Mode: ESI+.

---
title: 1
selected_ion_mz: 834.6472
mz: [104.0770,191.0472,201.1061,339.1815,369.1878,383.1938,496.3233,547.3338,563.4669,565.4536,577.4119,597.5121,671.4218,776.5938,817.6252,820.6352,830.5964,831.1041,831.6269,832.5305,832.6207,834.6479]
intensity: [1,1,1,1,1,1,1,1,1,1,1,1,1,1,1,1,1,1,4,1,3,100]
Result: Ion formula probably C47H89NNaO9+. This ion alone may not settle the call. Observed at 675 s.

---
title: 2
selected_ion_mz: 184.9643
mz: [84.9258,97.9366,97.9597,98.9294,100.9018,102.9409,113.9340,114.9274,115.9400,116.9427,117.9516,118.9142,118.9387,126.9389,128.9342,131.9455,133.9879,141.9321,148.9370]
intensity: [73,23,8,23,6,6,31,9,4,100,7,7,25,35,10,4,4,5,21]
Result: Likely inorganic or metal-containing ion. Observed at 739 s.

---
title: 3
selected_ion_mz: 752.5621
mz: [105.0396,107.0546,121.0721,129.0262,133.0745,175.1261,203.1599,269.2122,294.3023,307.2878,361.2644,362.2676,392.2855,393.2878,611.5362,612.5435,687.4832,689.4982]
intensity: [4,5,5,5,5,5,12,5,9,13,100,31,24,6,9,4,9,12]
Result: A weak lead: PE O-38:5, C43H78NO7P, [M+H]+. A better scan would help confirm this. Observed at 731 s.

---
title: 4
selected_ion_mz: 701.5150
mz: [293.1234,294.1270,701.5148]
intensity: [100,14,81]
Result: Tentative formulas, best first: C38H73N2O7S+ 0.18. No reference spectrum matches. Observed at 723 s.

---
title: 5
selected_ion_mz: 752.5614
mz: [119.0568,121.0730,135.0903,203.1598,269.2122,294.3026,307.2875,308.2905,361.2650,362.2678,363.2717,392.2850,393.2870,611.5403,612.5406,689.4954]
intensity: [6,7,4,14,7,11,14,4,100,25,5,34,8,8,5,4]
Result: A weak lead: PE O-38:5, C43H78NO7P, [M+H]+. A better scan would help confirm this. Observed at 729 s.
Fragment ions: 611.5403: C41H71O3+ (loss of C2H8NO4P)

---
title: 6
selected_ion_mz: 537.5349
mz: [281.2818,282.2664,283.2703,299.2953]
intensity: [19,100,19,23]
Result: Tentative formulas, best first: C34H69N2O2+ 0.11. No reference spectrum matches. Observed at 669 s.

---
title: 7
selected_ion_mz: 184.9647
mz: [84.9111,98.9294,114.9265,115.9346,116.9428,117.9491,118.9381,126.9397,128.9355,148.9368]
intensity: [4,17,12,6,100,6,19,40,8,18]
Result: Likely inorganic or metal-containing ion. Observed at 736 s.

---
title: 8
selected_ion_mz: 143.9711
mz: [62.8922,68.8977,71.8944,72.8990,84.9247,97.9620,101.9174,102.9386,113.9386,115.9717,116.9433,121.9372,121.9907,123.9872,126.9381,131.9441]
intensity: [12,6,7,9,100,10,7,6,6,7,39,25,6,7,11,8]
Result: Likely inorganic or metal-containing ion. Observed at 739 s.

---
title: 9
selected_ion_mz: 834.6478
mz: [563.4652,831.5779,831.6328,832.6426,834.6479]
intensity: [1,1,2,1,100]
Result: Ion formula probably C47H89NNaO9+. This ion alone may not settle the call. Observed at 673 s.

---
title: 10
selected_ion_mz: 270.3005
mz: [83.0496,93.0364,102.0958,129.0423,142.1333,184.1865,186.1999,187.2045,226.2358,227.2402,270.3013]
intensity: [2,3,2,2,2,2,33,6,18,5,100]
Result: Formula: undetermined. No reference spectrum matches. Observed at 685 s.

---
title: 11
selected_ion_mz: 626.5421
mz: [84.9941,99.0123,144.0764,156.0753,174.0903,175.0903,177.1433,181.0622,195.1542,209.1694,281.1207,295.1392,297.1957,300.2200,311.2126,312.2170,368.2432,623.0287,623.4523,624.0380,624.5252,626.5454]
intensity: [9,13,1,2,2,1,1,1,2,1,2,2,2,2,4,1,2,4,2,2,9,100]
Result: By mass alone: 144.0764 C5H10N3O2+. Formula: undetermined. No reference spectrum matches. Observed at 675 s.

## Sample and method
Organism or sample type: Sarcophyton trocheliophorum
Acquired on: maXis
Sample metadata: material: soft coral crude extract; latitude and longitude as deposited: 7.54 N, 134.47 E; extract: dichloromethane-methanol (1:1); setting: West Channel; method: C18 reverse phase, ESI positive, maXis
Data set: Sarcophyton coral samples from Palau
